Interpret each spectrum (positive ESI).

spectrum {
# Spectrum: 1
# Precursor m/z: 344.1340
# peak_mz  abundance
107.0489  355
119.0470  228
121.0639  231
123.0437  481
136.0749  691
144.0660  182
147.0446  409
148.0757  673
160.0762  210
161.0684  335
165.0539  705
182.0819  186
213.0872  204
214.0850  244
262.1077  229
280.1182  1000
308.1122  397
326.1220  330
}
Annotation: [M+H]+ of C15H21NO8; probably N-Fructosyl tyrosine, O=C(O)C(Cc1ccc(O)cc1)NCC1(O)OC(CO)C(O)C1O or a near isomer. (p = 0.80). RT = 33 s.
Ranked candidates for C15H21NO8 [M+H]+: N-(1-deoxy-fructopyranos-1-yl)-tyrosine betaine, O=C(O)C(Cc1ccc(O)cc1)NCC1(O)OCC(O)C(O)C1O 0.16 | N-Fructosyl tyrosine, O=C(O)C(Cc1ccc(O)cc1)NCC1(O)OC(CO)C(O)C1O 0.16 | O=C(O)C(Cc1ccc(O)cc1)NCC(=O)C(O)C(O)C(O)CO 0.04 | not listed 0.64
Peaks: 107.0489 C7H7O+ | 121.0639 C8H9O+ | 123.0437 C7H7O2+ | 136.0749 C8H10NO+ | 144.0660 C6H10NO3+ | 147.0446 C9H7O2+ (C6H15NO6 lost) | 148.0757 C9H10NO+ (C6H12O7 lost) | 160.0762 C10H10NO+ (C5H12O7 lost) | 165.0539 C9H9O3+ (C6H13NO5 lost) | 182.0819 C9H12NO3+ (C6H10O5 lost) | 214.0850 C13H12NO2+ (C2H10O6 lost) | 262.1077 C14H16NO4+ (CH6O4 lost) | 280.1182 C14H18NO5+ (CH2O2 + H2O lost) | 308.1122 C15H18NO6+ (2 H2O lost) | 326.1220 C15H20NO7+ (H2O lost)

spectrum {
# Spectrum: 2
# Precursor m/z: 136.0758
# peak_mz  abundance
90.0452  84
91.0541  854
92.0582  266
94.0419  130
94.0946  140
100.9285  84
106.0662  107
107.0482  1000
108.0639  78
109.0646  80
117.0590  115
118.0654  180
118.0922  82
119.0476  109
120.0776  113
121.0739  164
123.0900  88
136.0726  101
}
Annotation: Ion formula C8H10NO+; adduct and structure open. A better scan would help confirm this. (p = 0.98). RT = 39 s.
Peaks: 91.0541 C7H7+ (CH3NO lost) | 94.0419 C6H6O+• | 106.0662 C7H8N+ (CH2O lost) | 107.0482 C7H7O+ (CH3N lost) | 109.0646 C7H9O+ (HCN lost) | 118.0654 C8H8N+ (H2O lost)

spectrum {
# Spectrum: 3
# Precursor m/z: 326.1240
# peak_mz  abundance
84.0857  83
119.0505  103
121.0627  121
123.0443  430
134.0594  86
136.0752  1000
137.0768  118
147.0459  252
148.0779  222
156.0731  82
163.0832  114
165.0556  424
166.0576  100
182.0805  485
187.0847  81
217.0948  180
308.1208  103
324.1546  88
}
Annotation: C15H20NO7+; most likely C15H19NO7 as [M+H]+. No structure assigned. (p = 0.80). RT = 39 s.
Peaks: 123.0443 C7H7O2+ | 134.0594 C8H8NO+ (C7H12O6 lost) | 136.0752 C8H10NO+ (C7H10O6 lost) | 182.0805 C9H12NO3+ (C6H8O4 lost)

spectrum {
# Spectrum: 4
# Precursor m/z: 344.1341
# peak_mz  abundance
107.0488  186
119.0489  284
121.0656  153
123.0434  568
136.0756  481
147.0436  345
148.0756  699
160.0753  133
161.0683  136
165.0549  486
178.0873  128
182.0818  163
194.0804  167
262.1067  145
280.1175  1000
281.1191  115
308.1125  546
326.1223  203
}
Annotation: [M+H]+ of C15H21NO8; probably N-Fructosyl tyrosine, O=C(O)C(Cc1ccc(O)cc1)NCC1(O)OC(CO)C(O)C1O or a near isomer. Likely class: Carboxylic acids and derivatives. (p = 0.81). RT = 40 s.
Ranked candidates for C15H21NO8 [M+H]+: N-(1-deoxy-fructopyranos-1-yl)-tyrosine betaine, O=C(O)C(Cc1ccc(O)cc1)NCC1(O)OCC(O)C(O)C1O 0.16 | N-Fructosyl tyrosine, O=C(O)C(Cc1ccc(O)cc1)NCC1(O)OC(CO)C(O)C1O 0.16 | O=C(O)C(Cc1ccc(O)cc1)NCC(=O)C(O)C(O)C(O)CO 0.04 | not listed 0.64
Peaks: 107.0488 C7H7O+ | 119.0489 C8H7O+ | 121.0656 C8H9O+ | 123.0434 C7H7O2+ | 136.0756 C8H10NO+ | 147.0436 C9H7O2+ (C6H15NO6 lost) | 148.0756 C9H10NO+ (C6H12O7 lost) | 160.0753 C10H10NO+ (C5H12O7 lost) | 165.0549 C9H9O3+ (C6H13NO5 lost) | 182.0818 C9H12NO3+ (C6H10O5 lost) | 194.0804 C10H12NO3+ (C5H10O5 lost) | 262.1067 C14H16NO4+ (CH6O4 lost) | 280.1175 C14H18NO5+ (CH2O2 + H2O lost) | 308.1125 C15H18NO6+ (2 H2O lost) | 326.1223 C15H20NO7+ (H2O lost)

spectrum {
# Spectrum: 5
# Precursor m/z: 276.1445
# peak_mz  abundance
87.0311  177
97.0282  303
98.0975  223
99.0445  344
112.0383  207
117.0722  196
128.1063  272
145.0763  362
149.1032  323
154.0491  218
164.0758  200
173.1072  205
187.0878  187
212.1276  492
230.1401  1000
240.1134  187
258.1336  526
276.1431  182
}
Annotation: Tentative composition C12H22NO6+. A better scan would help confirm this. RT = 44 s

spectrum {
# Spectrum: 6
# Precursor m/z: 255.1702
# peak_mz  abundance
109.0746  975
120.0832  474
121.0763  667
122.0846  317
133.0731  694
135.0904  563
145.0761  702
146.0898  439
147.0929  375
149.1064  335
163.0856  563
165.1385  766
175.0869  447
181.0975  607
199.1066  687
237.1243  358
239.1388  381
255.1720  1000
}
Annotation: Tentative composition C13H23N2O3+. (p = 0.51). RT = 45 s.
Peaks: 109.0746 C6H9N2+ (C7H14O3 lost) | 121.0763 C7H9N2+ (C6H14O3 lost) | 122.0846 C7H10N2+• | 135.0904 C8H11N2+ (C5H12O3 lost) | 149.1064 C9H13N2+ (C4H10O3 lost) | 165.1385 C10H17N2+ (C3H6O3 lost) | 175.0869 C10H11N2O+ (C3H12O2 lost) | 181.0975 C9H13N2O2+ (C4H10O lost) | 199.1066 C9H15N2O3+ (C4H8 lost) | 239.1388 C12H19N2O3+ (CH4 lost) | 255.1720 precursor

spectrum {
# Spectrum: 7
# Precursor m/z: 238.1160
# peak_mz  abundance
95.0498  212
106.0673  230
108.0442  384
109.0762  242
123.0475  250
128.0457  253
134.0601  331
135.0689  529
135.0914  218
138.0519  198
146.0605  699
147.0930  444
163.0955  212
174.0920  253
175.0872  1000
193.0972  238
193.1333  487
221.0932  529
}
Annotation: Fragments with one fitting formula: 109.0762 C6H9N2+, 95.0498 C6H7O+. Formula: undetermined. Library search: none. RT = 47 s

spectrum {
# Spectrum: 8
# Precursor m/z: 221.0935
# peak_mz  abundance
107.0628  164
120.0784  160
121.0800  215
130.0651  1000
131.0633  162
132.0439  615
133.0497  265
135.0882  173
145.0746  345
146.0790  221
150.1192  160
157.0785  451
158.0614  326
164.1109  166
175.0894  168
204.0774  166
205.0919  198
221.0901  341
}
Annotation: Ion formula C11H13N2O3+; adduct and structure open. A better scan would help confirm this. RT = 47 s

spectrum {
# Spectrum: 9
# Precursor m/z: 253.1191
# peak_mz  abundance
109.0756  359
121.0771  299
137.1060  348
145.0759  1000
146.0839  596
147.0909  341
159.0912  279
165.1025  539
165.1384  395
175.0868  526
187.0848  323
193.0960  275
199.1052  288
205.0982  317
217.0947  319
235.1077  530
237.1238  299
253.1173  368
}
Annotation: C12H17N2O4+; most likely C12H16N2O4 as [M+H]+. No structure assigned. (p = 0.82). RT = 50 s.
Ranked candidates for C12H16N2O4 [M+H]+: 1-(6-methyl-1H-benzimidazol-2-yl)butane-1,2,3,4-tetrol, Cc1ccc2nc(C(O)C(O)C(O)CO)[nH]c2c1 0.31 | not listed 0.69
Peaks: 109.0756 C6H9N2+ (C6H8O4 lost) | 137.1060 C8H13N2+ (C4H4O4 lost) | 145.0759 C9H9N2+ (C3H8O4 lost) | 146.0839 C9H10N2+• | 147.0909 C9H11N2+ (C3H6O4 lost) | 159.0912 C10H11N2+ (C2H6O4 lost) | 165.1025 C9H13N2O+ (C3H4O3 lost) | 165.1384 C10H17N2+ (C2O4 lost) | 175.0868 C10H11N2O+ (C2H6O3 lost) | 187.0848 C11H11N2O+ (CH6O3 lost) | 193.0960 C10H13N2O2+ (C2H4O2 lost) | 205.0982 C11H13N2O2+ (CH4O2 lost) | 235.1077 C12H15N2O3+ (H2O lost) | 253.1173 precursor

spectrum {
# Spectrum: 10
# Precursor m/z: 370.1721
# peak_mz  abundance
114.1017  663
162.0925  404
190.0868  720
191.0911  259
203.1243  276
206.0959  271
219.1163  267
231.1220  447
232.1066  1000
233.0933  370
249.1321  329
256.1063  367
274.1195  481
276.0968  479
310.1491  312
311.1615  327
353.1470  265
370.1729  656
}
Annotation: Losses from the precursor: C2H4O2 to 310.1491. Fragments with one fitting formula: 114.1017 C5H12N3+. Formula: undetermined. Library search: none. RT = 52 s

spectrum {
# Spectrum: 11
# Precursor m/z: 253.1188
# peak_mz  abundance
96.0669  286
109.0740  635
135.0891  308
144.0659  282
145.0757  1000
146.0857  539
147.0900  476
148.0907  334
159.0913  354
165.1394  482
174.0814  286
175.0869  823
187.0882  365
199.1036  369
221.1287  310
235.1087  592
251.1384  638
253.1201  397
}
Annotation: Tentative composition C12H17N2O4+. (p = 0.61). RT = 52 s.
Ranked candidates for C12H16N2O4 [M+H]+: 3-ethyl-2,5-pyrazinedipropanoic acid, CCc1nc(CCC(=O)O)cnc1CCC(=O)O 0.09 | OCC1OCCc2nc3c(nc21)CCOC3CO 0.07 | Palythazine, OCC1Cc2nc3c(nc2CO1)CC(CO)OC3 0.04 | not listed 0.80
Peaks: 144.0659 C6H10NO3+ (C6H7NO lost) | 145.0757 C9H9N2+ (C3H8O4 lost) | 159.0913 C10H11N2+ (C2H6O4 lost) | 165.1394 C10H17N2+ (C2O4 lost) | 175.0869 C10H11N2O+ (C2H6O3 lost) | 235.1087 C12H15N2O3+ (H2O lost) | 253.1201 precursor

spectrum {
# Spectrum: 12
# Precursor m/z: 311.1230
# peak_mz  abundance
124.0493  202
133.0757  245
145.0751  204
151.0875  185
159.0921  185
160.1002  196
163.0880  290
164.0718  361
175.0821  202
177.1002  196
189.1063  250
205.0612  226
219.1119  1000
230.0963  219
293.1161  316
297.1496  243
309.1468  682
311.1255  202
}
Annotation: Tentative composition C14H19N2O6+. This spectrum alone may not be enough to confirm it. RT = 57 s

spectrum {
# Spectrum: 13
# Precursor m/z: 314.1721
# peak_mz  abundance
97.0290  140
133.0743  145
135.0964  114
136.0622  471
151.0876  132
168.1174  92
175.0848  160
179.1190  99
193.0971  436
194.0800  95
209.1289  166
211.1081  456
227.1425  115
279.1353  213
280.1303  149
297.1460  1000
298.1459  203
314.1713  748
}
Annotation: C14H24N3O5+; most likely C14H20N2O5 as [M+NH4]+. No structure assigned. A better scan would help confirm this. (p = 0.73). RT = 63 s.
Peaks: 97.0290 C5H5O2+ | 136.0622 C7H8N2O+• | 193.0971 C10H13N2O2+ (C4H11NO3 lost) | 194.0800 C10H12NO3+ (C4H12N2O2 lost) | 209.1289 C11H17N2O2+ (C3H7NO3 lost) | 211.1081 C10H15N2O3+ (C4H9NO2 lost) | 279.1353 C14H19N2O4+ (H2O + NH3 lost) | 280.1303 C13H18N3O4+ (CH6O lost) | 297.1460 C14H21N2O5+ (NH3 lost) | 314.1713 precursor

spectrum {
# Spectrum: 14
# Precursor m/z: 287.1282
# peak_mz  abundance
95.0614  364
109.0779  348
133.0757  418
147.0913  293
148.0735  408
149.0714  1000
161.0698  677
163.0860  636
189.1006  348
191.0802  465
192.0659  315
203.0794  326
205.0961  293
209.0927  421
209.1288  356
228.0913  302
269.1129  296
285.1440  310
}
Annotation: Fragments with one fitting formula: 133.0757 C8H9N2+, 95.0614 C5H7N2+. Formula: undetermined. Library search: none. RT = 66 s

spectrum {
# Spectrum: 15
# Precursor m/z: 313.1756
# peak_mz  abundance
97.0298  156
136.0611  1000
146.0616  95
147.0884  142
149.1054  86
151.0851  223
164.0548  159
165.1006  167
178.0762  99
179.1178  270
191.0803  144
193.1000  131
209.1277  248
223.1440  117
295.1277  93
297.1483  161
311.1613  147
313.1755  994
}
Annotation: Tentative formulas, best first: C15H25N2O5+, score 0.29. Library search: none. RT = 67 s

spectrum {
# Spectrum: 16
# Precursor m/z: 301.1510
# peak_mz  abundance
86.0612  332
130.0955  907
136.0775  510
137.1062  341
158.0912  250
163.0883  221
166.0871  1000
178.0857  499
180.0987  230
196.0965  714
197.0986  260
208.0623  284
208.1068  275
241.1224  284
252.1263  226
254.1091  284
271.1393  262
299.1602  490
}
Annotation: Losses from the precursor: CH2O to 271.1393. Fragments with one fitting formula: 166.0871 C9H12NO2+. Formula: undetermined. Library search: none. RT = 68 s

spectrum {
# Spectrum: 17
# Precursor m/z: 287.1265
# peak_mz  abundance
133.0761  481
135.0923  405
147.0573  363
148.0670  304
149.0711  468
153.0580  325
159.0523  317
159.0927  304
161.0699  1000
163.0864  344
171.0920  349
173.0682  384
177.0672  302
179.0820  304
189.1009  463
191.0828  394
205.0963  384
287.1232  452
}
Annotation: Formula: undetermined. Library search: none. RT = 70 s

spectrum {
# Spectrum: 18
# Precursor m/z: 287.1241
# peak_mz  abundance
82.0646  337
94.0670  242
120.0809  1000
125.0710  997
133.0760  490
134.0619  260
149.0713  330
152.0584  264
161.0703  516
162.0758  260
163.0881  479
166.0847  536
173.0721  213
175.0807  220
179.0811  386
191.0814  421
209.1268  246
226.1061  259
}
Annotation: Tentative composition C12H19N2O6+. (p = 0.67). RT = 75 s.
Ranked candidates: Deoxyfructosazine, OCC(O)C(O)Cc1cnc(C(O)C(O)C(O)CO)cn1 as [M+H-H2O]+ 0.14 | OCC(O)C(O)C(O)c1cnc(CC=CC(O)O)cn1 as [M+H]+ 0.06 | OCC(O)C(O)Cc1cncc(C(O)C(O)C(O)CO)n1 as [M+H-H2O]+ 0.03 | not listed 0.77
Peaks: 82.0646 C5H8N+ | 120.0809 C8H10N+ (C4H9NO6 lost) | 125.0710 C6H9N2O+ (C6H10O5 lost) | 133.0760 C8H9N2+ (C4H10O6 lost) | 149.0713 C8H9N2O+ (C4H10O5 lost) | 152.0584 C7H8N2O2+• | 161.0703 C9H9N2O+ (C3H10O5 lost) | 162.0758 C6H12NO4+ (C6H7NO2 lost) | 166.0847 C9H12NO2+ (C3H7NO4 lost) | 179.0811 C9H11N2O2+ (C3H8O4 lost) | 191.0814 C10H11N2O2+ (C2H8O4 lost) | 209.1268 C11H17N2O2+ (CH2O4 lost) | 226.1061 C11H16NO4+ (CH3NO2 lost)

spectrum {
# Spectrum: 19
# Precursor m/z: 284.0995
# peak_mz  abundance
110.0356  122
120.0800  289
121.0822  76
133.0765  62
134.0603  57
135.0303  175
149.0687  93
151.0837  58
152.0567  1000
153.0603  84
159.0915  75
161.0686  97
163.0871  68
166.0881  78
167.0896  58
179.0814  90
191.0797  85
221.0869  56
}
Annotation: [M+H]+ of C10H13N5O5; probably Guanosine, Nc1nc2c(ncn2C2OC(CO)C(O)C2O)c(=O)[nH]1 or a near isomer. (p = 0.81). RT = 78 s.
Ranked candidates for C10H13N5O5 [M+H]+: Guanosine, Nc1nc2c(ncn2C2OC(CO)C(O)C2O)c(=O)[nH]1 0.20 | Nc1nc2c(ncn2CC2OC(O)C(O)C2O)c(=O)[nH]1 0.05 | Nc1nc2c(ncn2C2(O)COC(CO)C2O)c(=O)[nH]1 0.04 | not listed 0.71
Peaks: 110.0356 C4H4N3O+ (C6H10N2O4 lost) | 120.0800 C8H10N+ (C2H4N4O5 lost) | 133.0765 C8H9N2+ (C2H5N3O5 lost) | 134.0603 C8H8NO+ (C2H6N4O4 lost) | 135.0303 C5H3N4O+ (C5H11NO4 lost) | 152.0567 C5H6N5O+ (C5H8O4 lost) | 163.0871 C9H11N2O+ (CH3N3O4 lost) | 179.0814 C9H11N2O2+ (CH3N3O3 lost)

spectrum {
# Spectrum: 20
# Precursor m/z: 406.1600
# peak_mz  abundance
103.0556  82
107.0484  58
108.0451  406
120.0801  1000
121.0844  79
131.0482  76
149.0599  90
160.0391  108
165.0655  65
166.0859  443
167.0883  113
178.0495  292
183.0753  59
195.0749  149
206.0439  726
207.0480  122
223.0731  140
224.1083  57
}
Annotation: C19H24N3O7+; most likely C19H23N3O7 as [M+H]+. No structure assigned. (p = 0.84). RT = 80 s.
Peaks: 107.0484 C7H7O+ | 108.0451 C6H6NO+ | 120.0801 C8H10N+ | 131.0482 C9H7O+ | 149.0599 C9H9O2+ | 160.0391 C9H6NO2+ | 165.0655 C8H9N2O2+ | 166.0859 C9H12NO2+ | 178.0495 C9H8NO3+ | 183.0753 C8H11N2O3+ | 195.0749 C9H11N2O3+ | 206.0439 C10H8NO4+ | 223.0731 C13H9N3O+•

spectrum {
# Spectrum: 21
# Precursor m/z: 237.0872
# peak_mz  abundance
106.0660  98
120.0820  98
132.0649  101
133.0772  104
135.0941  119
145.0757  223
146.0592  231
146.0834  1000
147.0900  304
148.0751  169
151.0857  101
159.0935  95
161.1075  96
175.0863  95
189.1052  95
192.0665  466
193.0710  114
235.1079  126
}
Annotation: C11H13N2O4+; most likely C11H12N2O4 as [M+H]+. No structure assigned. (p = 0.81). RT = 80 s.
Peaks: 106.0660 C7H8N+ (C4H5NO4 lost) | 132.0649 C5H10NO3+ (C6H3NO lost) | 145.0757 C9H9N2+ (C2H4O4 lost) | 146.0592 C9H8NO+ (C2H5NO3 lost) | 146.0834 C9H10N2+• | 148.0751 C9H10NO+ (C2H3NO3 lost) | 151.0857 C8H11N2O+ (C3H2O3 lost) | 175.0863 C10H11N2O+ (CH2O3 lost) | 192.0665 C10H10NO3+ (CH3NO lost)

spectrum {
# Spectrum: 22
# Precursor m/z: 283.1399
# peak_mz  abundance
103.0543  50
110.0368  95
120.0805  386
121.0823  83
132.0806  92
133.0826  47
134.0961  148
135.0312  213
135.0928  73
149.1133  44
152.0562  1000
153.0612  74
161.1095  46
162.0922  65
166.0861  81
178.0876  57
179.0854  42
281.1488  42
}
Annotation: Tentative composition C12H19N4O4+. A better scan would help confirm this. Much of the strong signal is not assigned to this ion. RT = 82 s

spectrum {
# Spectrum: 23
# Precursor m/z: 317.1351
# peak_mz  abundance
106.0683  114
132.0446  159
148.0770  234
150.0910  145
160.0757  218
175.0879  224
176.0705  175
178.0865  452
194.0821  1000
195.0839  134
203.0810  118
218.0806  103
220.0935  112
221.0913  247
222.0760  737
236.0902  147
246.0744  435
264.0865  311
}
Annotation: Tentative composition C13H21N2O7+. (p = 0.61). RT = 83 s.
Peaks: 132.0446 C8H6NO+ (C5H15NO6 lost) | 150.0910 C9H12NO+ (C4H9NO6 lost) | 160.0757 C10H10NO+ (C3H11NO6 lost) | 176.0705 C10H10NO2+ (C3H11NO5 lost) | 178.0865 C10H12NO2+ (C3H9NO5 lost) | 194.0821 C10H12NO3+ (C3H9NO4 lost) | 203.0810 C11H11N2O2+ (C2H10O5 lost) | 218.0806 C12H12NO3+ (CH9NO4 lost) | 221.0913 C11H13N2O3+ (C2H8O4 lost) | 222.0760 C11H12NO4+ (C2H9NO3 lost) | 236.0902 C12H14NO4+ (CH7NO3 lost) | 246.0744 C13H12NO4+ (H9NO3 lost) | 264.0865 C13H14NO5+ (2 H2O + NH3 lost)

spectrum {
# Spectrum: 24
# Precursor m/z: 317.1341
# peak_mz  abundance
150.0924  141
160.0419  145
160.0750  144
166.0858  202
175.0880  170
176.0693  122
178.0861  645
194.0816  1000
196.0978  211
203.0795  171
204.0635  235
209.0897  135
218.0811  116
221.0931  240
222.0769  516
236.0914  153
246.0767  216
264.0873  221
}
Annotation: Tentative composition C13H21N2O7+. (p = 0.61). RT = 84 s.
Peaks: 160.0750 C10H10NO+ (C3H11NO6 lost) | 166.0858 C9H12NO2+ (C4H9NO5 lost) | 176.0693 C10H10NO2+ (C3H11NO5 lost) | 178.0861 C10H12NO2+ (C3H9NO5 lost) | 194.0816 C10H12NO3+ (C3H9NO4 lost) | 196.0978 C10H14NO3+ (C3H7NO4 lost) | 203.0795 C11H11N2O2+ (C2H10O5 lost) | 204.0635 C11H10NO3+ (C2H11NO4 lost) | 218.0811 C12H12NO3+ (CH9NO4 lost) | 221.0931 C11H13N2O3+ (C2H8O4 lost) | 222.0769 C11H12NO4+ (C2H9NO3 lost) | 236.0914 C12H14NO4+ (CH7NO3 lost) | 246.0767 C13H12NO4+ (H9NO3 lost) | 264.0873 C13H14NO5+ (2 H2O + NH3 lost)

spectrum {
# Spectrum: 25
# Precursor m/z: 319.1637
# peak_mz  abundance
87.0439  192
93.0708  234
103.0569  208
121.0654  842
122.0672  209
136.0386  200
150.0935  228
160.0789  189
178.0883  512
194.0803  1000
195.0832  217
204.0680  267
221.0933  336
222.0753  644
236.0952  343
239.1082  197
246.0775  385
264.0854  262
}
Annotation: Tentative composition C17H23N2O4+. A better scan would help confirm this. (p = 0.69). RT = 90 s.
Peaks: 87.0439 C4H7O2+ | 93.0708 C7H9+ | 121.0654 C8H9O+ (C9H14N2O3 lost) | 136.0386 C7H6NO2+ (C10H17NO2 lost) | 194.0803 C10H12NO3+ (C7H11NO lost) | 204.0680 C14H8N2+• | 221.0933 C11H13N2O3+ (C6H10O lost) | 222.0753 C11H12NO4+ (C6H11N lost) | 236.0952 C15H12N2O+• | 246.0775 C13H12NO4+ (C4H11N lost)

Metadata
Species: Solanum tuberosum
Instrument: maXis Impact
Study design: Metabolites of potato tubers were profiled by C18 LC-MS/MS in positive mode. Six potato types with white, red or purple flesh were compared after six processing methods (raw, baked, fried, chipped, microwaved, steamed), with three replicates each.
Preparation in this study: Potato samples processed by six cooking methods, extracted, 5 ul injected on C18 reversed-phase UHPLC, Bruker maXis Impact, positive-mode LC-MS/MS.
Sample: method: C18 reversed-phase, positive polarity, maXis Impact; strain: Mountain Rose; material: potato tuber; treatment: Fries; flesh color: Red
Study: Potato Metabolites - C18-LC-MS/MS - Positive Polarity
